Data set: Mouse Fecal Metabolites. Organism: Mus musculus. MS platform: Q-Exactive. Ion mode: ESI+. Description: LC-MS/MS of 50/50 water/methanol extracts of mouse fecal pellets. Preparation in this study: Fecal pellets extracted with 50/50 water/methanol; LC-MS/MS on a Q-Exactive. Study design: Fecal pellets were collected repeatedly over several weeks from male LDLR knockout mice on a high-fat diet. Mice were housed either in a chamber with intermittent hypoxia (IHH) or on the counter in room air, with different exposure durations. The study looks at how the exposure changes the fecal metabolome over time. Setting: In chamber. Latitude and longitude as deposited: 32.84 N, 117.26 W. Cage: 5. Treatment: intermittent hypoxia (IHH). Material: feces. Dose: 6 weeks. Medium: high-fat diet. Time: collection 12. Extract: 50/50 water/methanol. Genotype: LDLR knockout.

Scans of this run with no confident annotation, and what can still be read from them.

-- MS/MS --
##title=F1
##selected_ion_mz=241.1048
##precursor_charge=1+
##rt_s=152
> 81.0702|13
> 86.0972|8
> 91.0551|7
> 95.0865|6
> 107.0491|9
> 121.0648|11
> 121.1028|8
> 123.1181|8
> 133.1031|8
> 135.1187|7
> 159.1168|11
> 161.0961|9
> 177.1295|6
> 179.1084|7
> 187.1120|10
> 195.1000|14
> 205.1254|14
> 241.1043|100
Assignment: Mass differences fit CH2O2 to 195.1000. Fragments with one fitting formula: 95.0865 C7H11+, 91.0551 C7H7+, 86.0972 C5H12N+, 81.0702 C6H9+. Often a marker: 91.0551 (benzyl or tropylium), 86.0972 (leucine or isoleucine immonium); isomers are possible.

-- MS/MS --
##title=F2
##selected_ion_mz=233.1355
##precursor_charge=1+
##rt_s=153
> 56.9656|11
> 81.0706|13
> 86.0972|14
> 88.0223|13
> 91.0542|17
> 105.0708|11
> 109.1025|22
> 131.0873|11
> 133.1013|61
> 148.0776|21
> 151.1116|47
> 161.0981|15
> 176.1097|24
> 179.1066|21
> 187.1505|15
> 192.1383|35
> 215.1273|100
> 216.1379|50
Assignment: Fragments with one fitting formula: 133.1013 C10H13+, 105.0708 C8H9+, 91.0542 C7H7+, 81.0706 C6H9+. Often a marker: 91.0542 (benzyl or tropylium); isomers are possible.

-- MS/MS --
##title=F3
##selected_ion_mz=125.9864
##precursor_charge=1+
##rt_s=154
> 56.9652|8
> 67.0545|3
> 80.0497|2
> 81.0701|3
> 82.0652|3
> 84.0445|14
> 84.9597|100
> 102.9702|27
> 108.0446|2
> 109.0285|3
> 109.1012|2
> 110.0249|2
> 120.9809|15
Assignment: Reads as calcium adduct ion (CaC3H4NO2+).

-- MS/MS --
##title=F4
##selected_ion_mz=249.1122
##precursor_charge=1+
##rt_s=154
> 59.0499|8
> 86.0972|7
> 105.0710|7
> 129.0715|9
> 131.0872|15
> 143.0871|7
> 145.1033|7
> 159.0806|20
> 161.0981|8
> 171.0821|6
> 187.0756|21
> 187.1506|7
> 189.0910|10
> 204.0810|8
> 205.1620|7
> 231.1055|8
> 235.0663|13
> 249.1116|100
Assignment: Mass differences fit C2H4O2 to 189.0910. Fragments with one fitting formula: 105.0710 C8H9+, 86.0972 C5H12N+, 59.0499 C3H7O+. Often a marker: 86.0972 (leucine or isoleucine immonium); isomers are possible.

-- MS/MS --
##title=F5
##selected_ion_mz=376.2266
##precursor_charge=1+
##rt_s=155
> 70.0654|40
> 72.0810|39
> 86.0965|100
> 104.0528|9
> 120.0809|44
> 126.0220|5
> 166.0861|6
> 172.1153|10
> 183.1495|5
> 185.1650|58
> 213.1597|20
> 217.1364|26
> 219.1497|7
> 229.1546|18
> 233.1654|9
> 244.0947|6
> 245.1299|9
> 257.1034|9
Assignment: Likely formula C20H29N3O4 ([M+H]+, ion C20H30N3O4+).
Peaks: m/z 245.1299 C14H17N2O2+ (loss of C6H13NO2); m/z 233.1654 C14H21N2O+ (loss of C6H9NO3); m/z 229.1546 C11H21N2O3+ (loss of C9H9NO); m/z 219.1497 C13H19N2O+ (loss of C7H11NO3); m/z 213.1597 C11H21N2O2+ (loss of C9H9NO2); m/z 185.1650 C10H21N2O+ (loss of C10H9NO3); m/z 183.1495 C10H19N2O+ (loss of C10H11NO3); m/z 166.0861 C9H12NO2+; m/z 120.0809 C8H10N+; m/z 86.0965 C5H12N+; m/z 72.0810 C4H10N+; m/z 70.0654 C4H8N+

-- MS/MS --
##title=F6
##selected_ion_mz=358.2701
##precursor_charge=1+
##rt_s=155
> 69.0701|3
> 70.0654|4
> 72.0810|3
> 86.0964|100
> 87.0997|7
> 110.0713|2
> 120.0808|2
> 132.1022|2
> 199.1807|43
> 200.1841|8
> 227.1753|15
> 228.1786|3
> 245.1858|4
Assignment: Likely formula C18H35N3O4 ([M+H]+, ion C18H36N3O4+).
Peaks: m/z 245.1858 C12H25N2O3+ (loss of C6H11NO); m/z 227.1753 C12H23N2O2+ (loss of C6H13NO2); m/z 199.1807 C11H23N2O+ (loss of C7H13NO3); m/z 86.0964 C5H12N+
Ranked candidates for C18H35N3O4 [M+H]+: Leu-leu-leu, CC(C)CC(N)C(=O)NC(CC(C)C)C(=O)NC(CC(C)C)C(=O)O, p=0.15; Ile-Ile-Ile, CCC(C)C(N)C(=O)NC(C(=O)NC(C(=O)O)C(C)CC)C(C)CC, p=0.04; none of these, p=0.81

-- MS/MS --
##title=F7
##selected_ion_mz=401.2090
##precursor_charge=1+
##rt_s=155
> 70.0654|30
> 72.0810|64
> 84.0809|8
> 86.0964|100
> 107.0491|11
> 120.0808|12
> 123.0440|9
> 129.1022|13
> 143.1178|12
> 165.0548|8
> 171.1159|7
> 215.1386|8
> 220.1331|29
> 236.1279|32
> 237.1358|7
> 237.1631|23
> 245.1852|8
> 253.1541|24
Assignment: Likely formula C22H28N2O5 ([M+H]+, ion C22H29N2O5+).
Peaks: m/z 253.1541 C13H21N2O3+ (loss of C9H8O2); m/z 237.1631 C18H21+ (loss of C4H8N2O5); m/z 236.1279 C13H18NO3+ (loss of C9H11NO2); m/z 220.1331 C13H18NO2+ (loss of C9H11NO3); m/z 215.1386 C10H19N2O3+ (loss of C12H10O2); m/z 171.1159 C13H15+; m/z 165.0548 C9H9O3+; m/z 143.1178 C7H15N2O+; m/z 129.1022 C6H13N2O+; m/z 123.0440 C7H7O2+; m/z 120.0808 C8H10N+; m/z 107.0491 C7H7O+; m/z 86.0964 C5H12N+; m/z 84.0809 C5H10N+; m/z 72.0810 C4H10N+; m/z 70.0654 C4H8N+
Ranked candidates for C22H28N2O5 [M+H]+: O=C(CCc1ccc(O)cc1)NCCCCNC(=O)CCc1ccc(O)c(O)c1 (in silico), p=0.22; none of these, p=0.78

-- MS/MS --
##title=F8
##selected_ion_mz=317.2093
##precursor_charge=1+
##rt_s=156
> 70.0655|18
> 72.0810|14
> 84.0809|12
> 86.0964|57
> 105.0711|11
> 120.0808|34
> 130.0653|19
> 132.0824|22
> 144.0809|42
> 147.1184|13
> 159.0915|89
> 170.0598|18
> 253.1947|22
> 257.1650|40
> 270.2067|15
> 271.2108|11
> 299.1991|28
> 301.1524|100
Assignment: Mass differences fit H2O to 299.1991, CH2O2 + H2O to 253.1947. Fragments with one fitting formula: 105.0711 C8H9+, 86.0964 C5H12N+, 84.0809 C5H10N+, 72.0810 C4H10N+, 70.0655 C4H8N+. Often a marker: 86.0964 (leucine or isoleucine immonium), 70.0655 (proline immonium); isomers are possible.

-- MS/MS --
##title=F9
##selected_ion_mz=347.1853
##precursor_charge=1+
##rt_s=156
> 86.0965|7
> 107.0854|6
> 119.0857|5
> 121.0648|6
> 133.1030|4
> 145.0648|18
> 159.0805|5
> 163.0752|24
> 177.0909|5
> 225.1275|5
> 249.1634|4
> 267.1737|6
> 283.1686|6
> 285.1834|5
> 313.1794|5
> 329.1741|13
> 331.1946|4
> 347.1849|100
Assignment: Candidate ion formulas, none certain: C21H23N4O+, score 0.08. Mass differences fit H2O to 329.1741, CH2O2 + H2O to 283.1686. Fragments with one fitting formula: 119.0857 C9H11+, 107.0854 C8H11+, 86.0965 C5H12N+. Often a marker: 86.0965 (leucine or isoleucine immonium); isomers are possible.

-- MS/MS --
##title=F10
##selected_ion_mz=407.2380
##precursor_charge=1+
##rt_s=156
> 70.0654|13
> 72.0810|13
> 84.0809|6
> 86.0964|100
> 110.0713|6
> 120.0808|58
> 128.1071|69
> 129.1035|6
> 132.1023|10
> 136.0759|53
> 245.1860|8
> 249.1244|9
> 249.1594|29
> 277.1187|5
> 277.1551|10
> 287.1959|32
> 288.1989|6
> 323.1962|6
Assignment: Fragments with one fitting formula: 129.1035 C6H13N2O+, 120.0808 C8H10N+, 86.0964 C5H12N+, 84.0809 C5H10N+, 72.0810 C4H10N+, 70.0654 C4H8N+. Often a marker: 120.0808 (phenylalanine immonium), 86.0964 (leucine or isoleucine immonium); isomers are possible.

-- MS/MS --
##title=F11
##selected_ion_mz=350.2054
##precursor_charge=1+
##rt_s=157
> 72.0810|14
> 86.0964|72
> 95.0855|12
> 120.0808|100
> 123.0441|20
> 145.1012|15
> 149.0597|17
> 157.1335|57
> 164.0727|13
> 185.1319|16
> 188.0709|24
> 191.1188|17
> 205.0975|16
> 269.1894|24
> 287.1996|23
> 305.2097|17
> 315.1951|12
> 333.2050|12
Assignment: Likely formula C18H27N3O4 ([M+H]+, ion C18H28N3O4+). A better scan would help confirm this.
Peaks: m/z 333.2050 C18H27N3O3+•; m/z 315.1951 C18H25N3O2+•; m/z 305.2097 C17H27N3O2+•; m/z 287.1996 C17H25N3O+•; m/z 269.1894 C17H23N3+•; m/z 205.0975 C11H13N2O2+ (loss of C7H15NO2); m/z 191.1188 C11H15N2O+ (loss of C7H13NO3); m/z 188.0709 C11H10NO2+ (loss of C7H18N2O2); m/z 185.1319 C14H17+ (loss of C4H11N3O4); m/z 157.1335 C8H17N2O+ (loss of C10H11NO3); m/z 149.0597 C9H9O2+; m/z 145.1012 C11H13+; m/z 123.0441 C7H7O2+; m/z 120.0808 C8H10N+; m/z 95.0855 C7H11+; m/z 86.0964 C5H12N+; m/z 72.0810 C4H10N+
Ranked candidates for C18H27N3O4 [M+H]+: Ala-Ile-Phe, CCC(C)C(NC(=O)C(C)N)C(=O)NC(Cc1ccccc1)C(=O)O, p=0.07; Leu-Ala-Phe, CC(C)CC(N)C(=O)NC(C)C(=O)NC(Cc1ccccc1)C(=O)O, p=0.04; none of these, p=0.89

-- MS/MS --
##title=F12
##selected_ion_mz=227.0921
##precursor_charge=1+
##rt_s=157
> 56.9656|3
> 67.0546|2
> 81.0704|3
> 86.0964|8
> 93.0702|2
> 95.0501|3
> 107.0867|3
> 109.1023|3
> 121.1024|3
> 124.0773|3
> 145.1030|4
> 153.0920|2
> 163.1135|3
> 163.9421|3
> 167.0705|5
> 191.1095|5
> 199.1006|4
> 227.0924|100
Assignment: Mass differences fit C2H4O2 to 167.0705, C2H2O3 to 153.0920, C5H8O4 to 95.0501. Fragments with one fitting formula: 121.1024 C9H13+, 109.1023 C8H13+, 107.0867 C8H11+, 95.0501 C6H7O+, 93.0702 C7H9+, 81.0704 C6H9+, 67.0546 C5H7+.

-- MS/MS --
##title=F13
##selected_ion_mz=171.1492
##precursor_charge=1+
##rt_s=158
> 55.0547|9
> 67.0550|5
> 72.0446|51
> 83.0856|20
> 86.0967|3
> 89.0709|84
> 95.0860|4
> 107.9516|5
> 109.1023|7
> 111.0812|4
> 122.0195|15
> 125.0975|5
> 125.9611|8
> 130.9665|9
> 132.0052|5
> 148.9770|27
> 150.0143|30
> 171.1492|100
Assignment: Tentatively 3-Cyclohexyl-1,1-dimethylurea, CN(C)C(=O)NC1CCCCC1 (C9H18N2O, [M+H]+).
Peaks: m/z 171.1492 C9H19N2O+ (precursor); m/z 111.0812 C7H11O+ (loss of C2H8N2); m/z 109.1023 C8H13+ (loss of CH6N2O); m/z 95.0860 C7H11+ (loss of C2H8N2O); m/z 89.0709 C3H9N2O+ (loss of C6H10); m/z 86.0967 C5H12N+ (loss of C4H7NO); m/z 83.0856 C6H11+ (loss of C3H8N2O); m/z 72.0446 C3H6NO+ (loss of C6H13N); m/z 67.0550 C5H7+ (loss of C4H12N2O); m/z 55.0547 C4H7+ (loss of C5H12N2O)
Ranked candidates for C9H18N2O [M+H]+: 3-Cyclohexyl-1,1-dimethylurea, CN(C)C(=O)NC1CCCCC1, p=0.62; none of these, p=0.38

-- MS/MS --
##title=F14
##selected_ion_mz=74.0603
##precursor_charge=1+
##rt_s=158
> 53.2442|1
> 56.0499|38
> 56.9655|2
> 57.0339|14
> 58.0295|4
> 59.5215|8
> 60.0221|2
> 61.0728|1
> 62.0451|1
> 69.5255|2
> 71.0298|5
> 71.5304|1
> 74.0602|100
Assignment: Likely formula C3H7NO ([M+H]+, ion C3H8NO+).
Peaks: m/z 74.0602 C3H8NO+ (precursor); m/z 58.0295 C2H4NO+ (loss of CH4); m/z 57.0339 C3H5O+ (loss of NH3); m/z 56.0499 C3H6N+ (loss of H2O)
Ranked candidates for C3H7NO [M+H]+: Aminoacetone, CC(=O)CN, p=0.27; Propanamide, CCC(N)=O, p=0.04; 3-Aminopropanal, NCCC=O, p=0.03; none of these, p=0.66

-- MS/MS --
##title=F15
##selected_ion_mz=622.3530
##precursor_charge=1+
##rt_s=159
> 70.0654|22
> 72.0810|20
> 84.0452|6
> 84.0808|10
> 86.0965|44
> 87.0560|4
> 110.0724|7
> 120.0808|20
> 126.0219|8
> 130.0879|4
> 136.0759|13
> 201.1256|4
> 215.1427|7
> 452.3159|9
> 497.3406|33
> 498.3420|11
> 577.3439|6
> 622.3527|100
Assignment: Fragments with one fitting formula: 120.0808 C8H10N+, 87.0560 C3H7N2O+, 86.0965 C5H12N+, 84.0808 C5H10N+, 84.0452 C4H6NO+, 72.0810 C4H10N+, 70.0654 C4H8N+. Often a marker: 120.0808 (phenylalanine immonium), 86.0965 (leucine or isoleucine immonium), 84.0808 (lysine or pipecolate immonium); isomers are possible.

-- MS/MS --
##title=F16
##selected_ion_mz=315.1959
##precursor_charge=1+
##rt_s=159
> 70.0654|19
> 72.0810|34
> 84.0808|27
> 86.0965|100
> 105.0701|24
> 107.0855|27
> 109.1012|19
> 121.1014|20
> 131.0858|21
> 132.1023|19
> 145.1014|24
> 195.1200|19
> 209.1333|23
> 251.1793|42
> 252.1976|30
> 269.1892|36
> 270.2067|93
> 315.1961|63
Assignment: Mass differences fit CH2O2 to 269.1892, CH2O2 + H2O to 251.1793. Fragments with one fitting formula: 145.1014 C11H13+, 131.0858 C10H11+, 121.1014 C9H13+, 109.1012 C8H13+, 107.0855 C8H11+, 105.0701 C8H9+, 86.0965 C5H12N+, 84.0808 C5H10N+, 72.0810 C4H10N+, 70.0654 C4H8N+. Often a marker: 86.0965 (leucine or isoleucine immonium), 84.0808 (lysine or pipecolate immonium), 70.0654 (proline immonium); isomers are possible.

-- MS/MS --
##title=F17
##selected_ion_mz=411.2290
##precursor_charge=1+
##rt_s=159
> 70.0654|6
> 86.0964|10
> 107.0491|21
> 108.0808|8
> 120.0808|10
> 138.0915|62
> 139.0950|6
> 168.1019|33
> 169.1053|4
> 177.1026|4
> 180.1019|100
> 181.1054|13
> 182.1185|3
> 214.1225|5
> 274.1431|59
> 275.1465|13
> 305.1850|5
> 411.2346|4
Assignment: Likely formula C24H30N2O4 ([M+H]+, ion C24H31N2O4+).
Peaks: m/z 305.1850 C17H25N2O3+ (loss of C7H6O); m/z 274.1431 C16H20NO3+ (loss of C8H11NO); m/z 214.1225 C14H16NO+ (loss of C10H15NO3); m/z 180.1019 C10H14NO2+; m/z 168.1019 C9H14NO2+; m/z 138.0915 C8H12NO+; m/z 120.0808 C8H10N+; m/z 108.0808 C7H10N+; m/z 107.0491 C7H7O+; m/z 86.0964 C5H12N+; m/z 70.0654 C4H8N+

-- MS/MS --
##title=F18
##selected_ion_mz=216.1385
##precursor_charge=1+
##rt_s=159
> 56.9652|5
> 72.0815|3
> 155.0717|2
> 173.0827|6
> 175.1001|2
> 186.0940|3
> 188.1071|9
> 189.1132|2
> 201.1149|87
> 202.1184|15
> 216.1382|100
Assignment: Likely formula C14H17NO ([M+H]+, ion C14H18NO+).
Peaks: m/z 216.1382 C14H18NO+ (precursor); m/z 201.1149 C13H15NO+•; m/z 188.1071 C12H14NO+ (loss of C2H4)
Ranked candidates for C14H17NO [M+H]+: 6-methoxy-4a-methyl-1,2,3,4-tetrahydrocarbazole, COc1ccc2c(c1)C1(C)CCCCC1=N2, p=0.06; 7-methoxy-9-methyl-1,2,3,4-tetrahydrocarbazole, COc1ccc2c3c(n(C)c2c1)CCCC3, p=0.05; 8-methoxy-5-methyl-2,3,4,9-tetrahydro-1H-carbazole, COc1ccc(C)c2c3c([nH]c12)CCCC3, p=0.05; COc1cc2c3c(c1)c(C)c(C)n3CCC2, p=0.04; 8-methoxy-9-methyl-1,2,3,4-tetrahydrocarbazole, COc1cccc2c3c(n(C)c12)CCCC3, p=0.04; none of these, p=0.76

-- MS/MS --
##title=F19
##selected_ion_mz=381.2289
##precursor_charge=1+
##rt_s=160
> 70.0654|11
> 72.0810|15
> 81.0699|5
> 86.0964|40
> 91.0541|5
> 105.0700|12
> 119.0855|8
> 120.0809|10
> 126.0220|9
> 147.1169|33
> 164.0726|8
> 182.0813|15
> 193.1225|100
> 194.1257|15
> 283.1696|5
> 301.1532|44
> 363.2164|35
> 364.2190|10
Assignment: Fragments with one fitting formula: 147.1169 C11H15+, 120.0809 C8H10N+, 119.0855 C9H11+, 105.0700 C8H9+, 91.0541 C7H7+, 86.0964 C5H12N+, 81.0699 C6H9+, 72.0810 C4H10N+, 70.0654 C4H8N+. Often a marker: 86.0964 (leucine or isoleucine immonium); isomers are possible.

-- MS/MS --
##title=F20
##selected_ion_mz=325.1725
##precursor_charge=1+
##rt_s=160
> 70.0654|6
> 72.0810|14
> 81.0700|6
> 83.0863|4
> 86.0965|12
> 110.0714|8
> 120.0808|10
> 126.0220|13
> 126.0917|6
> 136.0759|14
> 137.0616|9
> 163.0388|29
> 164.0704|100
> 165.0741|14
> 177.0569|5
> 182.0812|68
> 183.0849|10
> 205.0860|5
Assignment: Fragments with one fitting formula: 120.0808 C8H10N+, 86.0965 C5H12N+, 81.0700 C6H9+, 72.0810 C4H10N+, 70.0654 C4H8N+.

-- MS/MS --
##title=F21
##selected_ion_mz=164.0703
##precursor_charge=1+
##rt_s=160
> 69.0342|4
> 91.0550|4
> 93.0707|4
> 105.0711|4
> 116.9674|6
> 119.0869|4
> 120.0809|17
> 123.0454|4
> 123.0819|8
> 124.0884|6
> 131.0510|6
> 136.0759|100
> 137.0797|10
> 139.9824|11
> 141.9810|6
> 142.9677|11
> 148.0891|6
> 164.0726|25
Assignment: Tentatively Tyrosine, NC(Cc1ccc(O)cc1)C(=O)O or a related isomer (C9H11NO3, [M+H-H2O]+).
Peaks: m/z 164.0726 C9H10NO2+ (precursor); m/z 136.0759 C8H10NO+ (loss of CO); m/z 120.0809 C8H10N+ (loss of CO2); m/z 105.0711 C8H9+ (loss of CHNO2)
Ranked candidates for C9H11NO3 [M+H-H2O]+: Tyrosine, NC(Cc1ccc(O)cc1)C(=O)O, p=0.07; 3-Hydroxyphenylalanine, NC(Cc1cccc(O)c1)C(=O)O, p=0.03; none of these, p=0.90

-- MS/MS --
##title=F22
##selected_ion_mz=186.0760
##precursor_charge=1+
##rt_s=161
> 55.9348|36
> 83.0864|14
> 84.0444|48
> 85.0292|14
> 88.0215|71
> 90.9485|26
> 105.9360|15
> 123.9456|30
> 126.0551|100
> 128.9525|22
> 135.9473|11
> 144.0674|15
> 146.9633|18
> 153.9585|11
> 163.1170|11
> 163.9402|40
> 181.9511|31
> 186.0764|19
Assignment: The ion is C8H12NO4+. Much of the strong signal is not assigned to this ion.

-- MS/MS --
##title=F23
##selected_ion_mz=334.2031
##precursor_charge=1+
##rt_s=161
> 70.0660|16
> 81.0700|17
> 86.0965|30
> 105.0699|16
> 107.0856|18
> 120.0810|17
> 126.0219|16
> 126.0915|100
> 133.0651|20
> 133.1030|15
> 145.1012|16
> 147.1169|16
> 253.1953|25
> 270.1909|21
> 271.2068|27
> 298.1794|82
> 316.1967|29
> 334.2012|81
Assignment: Best ion formula, uncertain: C19H28NO4+. A better scan would help confirm this.
Peaks: m/z 334.2012 C19H28NO4+ (precursor); m/z 298.1794 C19H24NO2+ (loss of 2 H2O); m/z 147.1169 C11H15+ (loss of C8H13NO4); m/z 145.1012 C11H13+ (loss of C8H15NO4); m/z 133.0651 C9H9O+; m/z 126.0915 C7H12NO+; m/z 120.0810 C8H10N+; m/z 107.0856 C8H11+; m/z 105.0699 C8H9+; m/z 86.0965 C5H12N+; m/z 81.0700 C6H9+; m/z 70.0660 C4H8N+

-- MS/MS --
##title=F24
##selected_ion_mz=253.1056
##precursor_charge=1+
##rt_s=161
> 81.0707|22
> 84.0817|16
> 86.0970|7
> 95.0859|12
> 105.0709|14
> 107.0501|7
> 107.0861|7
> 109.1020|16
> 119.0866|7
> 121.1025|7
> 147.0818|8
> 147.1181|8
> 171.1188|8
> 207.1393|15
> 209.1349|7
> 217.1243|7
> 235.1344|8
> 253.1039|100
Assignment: Fragments with one fitting formula: 109.1020 C8H13+, 107.0861 C8H11+, 95.0859 C7H11+, 86.0970 C5H12N+, 84.0817 C5H10N+, 81.0707 C6H9+. Often a marker: 86.0970 (leucine or isoleucine immonium), 84.0817 (lysine or pipecolate immonium); isomers are possible.

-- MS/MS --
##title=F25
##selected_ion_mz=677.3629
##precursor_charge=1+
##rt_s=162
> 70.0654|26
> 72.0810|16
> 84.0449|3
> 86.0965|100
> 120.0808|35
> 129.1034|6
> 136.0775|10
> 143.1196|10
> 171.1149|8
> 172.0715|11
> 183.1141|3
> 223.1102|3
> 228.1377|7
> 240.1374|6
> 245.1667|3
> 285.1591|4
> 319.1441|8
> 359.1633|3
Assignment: Fragments with one fitting formula: 129.1034 C6H13N2O+, 120.0808 C8H10N+, 86.0965 C5H12N+, 72.0810 C4H10N+, 70.0654 C4H8N+. Often a marker: 120.0808 (phenylalanine immonium), 86.0965 (leucine or isoleucine immonium), 70.0654 (proline immonium); isomers are possible.
